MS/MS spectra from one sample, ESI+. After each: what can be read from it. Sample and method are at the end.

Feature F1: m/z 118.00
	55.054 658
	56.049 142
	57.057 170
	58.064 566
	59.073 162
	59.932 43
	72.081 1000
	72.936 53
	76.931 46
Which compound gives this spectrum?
Reads as inorganic or metal-containing ion. This scan alone may not settle the call. Estimated probability 0.78. RT = 92 s

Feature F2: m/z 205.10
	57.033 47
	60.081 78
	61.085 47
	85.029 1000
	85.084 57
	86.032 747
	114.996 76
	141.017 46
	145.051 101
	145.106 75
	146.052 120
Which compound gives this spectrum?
Reads as inorganic or metal-containing ion. This scan alone may not settle the call. Estimated probability 0.78. RT = 92 s

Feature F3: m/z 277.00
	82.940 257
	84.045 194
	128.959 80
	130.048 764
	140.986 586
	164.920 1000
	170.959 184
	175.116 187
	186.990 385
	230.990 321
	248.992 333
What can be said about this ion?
Reads as inorganic or metal-containing ion. This scan alone may not settle the call. Estimated probability 0.78. RT = 92 s

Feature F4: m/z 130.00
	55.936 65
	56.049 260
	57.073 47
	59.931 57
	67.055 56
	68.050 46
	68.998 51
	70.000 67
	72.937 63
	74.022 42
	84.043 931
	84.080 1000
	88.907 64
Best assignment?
Reads as inorganic or metal-containing ion. This scan alone may not settle the call. Estimated probability 0.78. RT = 93 s

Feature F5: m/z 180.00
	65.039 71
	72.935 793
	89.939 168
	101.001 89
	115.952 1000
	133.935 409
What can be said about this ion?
Reads as inorganic or metal-containing ion. Estimated probability 0.80. RT = 93 s

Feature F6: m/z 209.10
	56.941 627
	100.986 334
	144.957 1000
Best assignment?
Reads as inorganic or metal-containing ion. This scan alone may not settle the call. Estimated probability 0.78. RT = 93 s

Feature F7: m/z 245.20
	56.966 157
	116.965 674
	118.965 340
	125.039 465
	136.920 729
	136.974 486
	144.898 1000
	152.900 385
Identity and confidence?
Reads as inorganic or metal-containing ion. This scan alone may not settle the call. Estimated probability 0.78. RT = 93 s

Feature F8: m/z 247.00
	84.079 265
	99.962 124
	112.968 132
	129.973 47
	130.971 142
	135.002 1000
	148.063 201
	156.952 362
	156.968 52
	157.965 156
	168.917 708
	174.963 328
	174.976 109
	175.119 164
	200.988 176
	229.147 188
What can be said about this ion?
Reads as inorganic or metal-containing ion. This scan alone may not settle the call. Estimated probability 0.78. RT = 93 s

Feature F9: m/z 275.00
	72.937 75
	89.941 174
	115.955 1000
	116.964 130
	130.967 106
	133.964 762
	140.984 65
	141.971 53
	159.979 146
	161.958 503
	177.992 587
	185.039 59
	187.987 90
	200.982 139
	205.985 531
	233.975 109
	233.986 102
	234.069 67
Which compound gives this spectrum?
Reads as inorganic or metal-containing ion. Estimated probability 0.80. RT = 93 s

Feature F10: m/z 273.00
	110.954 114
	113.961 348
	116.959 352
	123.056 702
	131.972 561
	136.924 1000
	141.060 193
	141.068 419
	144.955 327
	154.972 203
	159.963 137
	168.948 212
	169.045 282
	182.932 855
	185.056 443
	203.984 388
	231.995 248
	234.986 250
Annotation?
Reads as inorganic or metal-containing ion. This scan alone may not settle the call. Estimated probability 0.78. RT = 93 s

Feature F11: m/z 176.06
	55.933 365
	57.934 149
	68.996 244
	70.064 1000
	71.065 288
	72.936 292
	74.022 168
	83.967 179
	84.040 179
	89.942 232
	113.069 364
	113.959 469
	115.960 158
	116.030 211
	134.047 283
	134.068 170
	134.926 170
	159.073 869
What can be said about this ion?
Reads as inorganic or metal-containing ion. This scan alone may not settle the call. Estimated probability 0.78. The spectrum may be mixed. RT = 94 s

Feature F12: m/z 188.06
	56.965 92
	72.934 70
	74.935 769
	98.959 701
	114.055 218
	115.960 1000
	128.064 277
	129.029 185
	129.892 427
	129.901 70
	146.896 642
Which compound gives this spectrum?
Reads as inorganic or metal-containing ion. This scan alone may not settle the call. Estimated probability 0.78. RT = 94 s

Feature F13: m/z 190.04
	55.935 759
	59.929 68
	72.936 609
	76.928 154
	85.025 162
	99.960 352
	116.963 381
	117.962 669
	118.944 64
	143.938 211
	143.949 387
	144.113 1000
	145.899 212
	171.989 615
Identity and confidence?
Reads as inorganic or metal-containing ion. This scan alone may not settle the call. Estimated probability 0.78. RT = 94 s

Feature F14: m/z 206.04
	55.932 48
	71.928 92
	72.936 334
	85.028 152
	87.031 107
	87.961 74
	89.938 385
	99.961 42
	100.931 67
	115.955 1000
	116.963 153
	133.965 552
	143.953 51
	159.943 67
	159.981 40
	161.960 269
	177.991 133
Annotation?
Reads as inorganic or metal-containing ion. Estimated probability 0.80. RT = 94 s

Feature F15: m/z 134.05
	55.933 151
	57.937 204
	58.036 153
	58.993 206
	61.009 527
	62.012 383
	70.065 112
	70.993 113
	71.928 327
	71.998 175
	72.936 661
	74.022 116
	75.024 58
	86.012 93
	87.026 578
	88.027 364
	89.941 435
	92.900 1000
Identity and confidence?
Reads as inorganic or metal-containing ion. This scan alone may not settle the call. Estimated probability 0.78. RT = 94 s

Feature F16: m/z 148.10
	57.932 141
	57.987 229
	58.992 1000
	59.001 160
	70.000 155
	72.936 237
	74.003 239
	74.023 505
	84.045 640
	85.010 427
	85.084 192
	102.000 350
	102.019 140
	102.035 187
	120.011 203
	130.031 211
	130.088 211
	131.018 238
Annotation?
Reads as inorganic or metal-containing ion. This scan alone may not settle the call. Estimated probability 0.78. The spectrum may be mixed. RT = 94 s

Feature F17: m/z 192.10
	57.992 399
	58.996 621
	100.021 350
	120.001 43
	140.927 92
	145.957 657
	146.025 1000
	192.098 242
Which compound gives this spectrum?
Reads as inorganic or metal-containing ion. This scan alone may not settle the call. Estimated probability 0.78. RT = 94 s

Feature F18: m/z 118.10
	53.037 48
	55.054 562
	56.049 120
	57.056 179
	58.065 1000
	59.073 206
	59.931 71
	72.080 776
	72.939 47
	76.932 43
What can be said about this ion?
Formula: undetermined. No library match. RT = 94 s

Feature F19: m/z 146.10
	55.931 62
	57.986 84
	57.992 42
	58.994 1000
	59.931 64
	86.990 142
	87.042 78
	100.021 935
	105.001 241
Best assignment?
Reads as inorganic or metal-containing ion. This scan alone may not settle the call. Estimated probability 0.77. RT = 94 s

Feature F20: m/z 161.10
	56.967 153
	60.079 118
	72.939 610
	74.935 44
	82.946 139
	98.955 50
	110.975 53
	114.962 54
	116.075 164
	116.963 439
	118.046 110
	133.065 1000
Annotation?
Reads as inorganic or metal-containing ion. This scan alone may not settle the call. Estimated probability 0.78. RT = 95 s

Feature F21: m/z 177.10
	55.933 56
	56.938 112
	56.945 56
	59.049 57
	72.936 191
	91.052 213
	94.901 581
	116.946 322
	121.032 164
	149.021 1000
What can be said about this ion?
Reads as inorganic or metal-containing ion. This scan alone may not settle the call. Estimated probability 0.78. RT = 95 s

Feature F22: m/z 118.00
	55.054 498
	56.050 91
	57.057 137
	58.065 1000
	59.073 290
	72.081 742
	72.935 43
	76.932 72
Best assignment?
Reads as inorganic or metal-containing ion. This scan alone may not settle the call. Estimated probability 0.78. RT = 95 s

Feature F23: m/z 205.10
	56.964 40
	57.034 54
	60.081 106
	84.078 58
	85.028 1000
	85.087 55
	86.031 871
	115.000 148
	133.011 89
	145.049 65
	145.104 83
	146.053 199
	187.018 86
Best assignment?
Reads as inorganic or metal-containing ion. This scan alone may not settle the call. Estimated probability 0.78. RT = 95 s

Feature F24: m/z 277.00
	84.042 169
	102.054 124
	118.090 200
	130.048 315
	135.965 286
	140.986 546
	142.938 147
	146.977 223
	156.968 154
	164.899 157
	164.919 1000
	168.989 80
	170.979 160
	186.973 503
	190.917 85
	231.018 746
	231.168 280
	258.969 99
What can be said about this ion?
Reads as inorganic or metal-containing ion. This scan alone may not settle the call. Estimated probability 0.78. RT = 95 s

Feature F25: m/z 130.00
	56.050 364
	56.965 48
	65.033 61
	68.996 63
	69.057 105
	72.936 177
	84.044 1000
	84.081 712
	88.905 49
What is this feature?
Reads as inorganic or metal-containing ion. This scan alone may not settle the call. Estimated probability 0.78. RT = 95 s

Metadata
Organism: Mus musculus
Acquired on: ABI Sciex 5600 TripleTOF
Run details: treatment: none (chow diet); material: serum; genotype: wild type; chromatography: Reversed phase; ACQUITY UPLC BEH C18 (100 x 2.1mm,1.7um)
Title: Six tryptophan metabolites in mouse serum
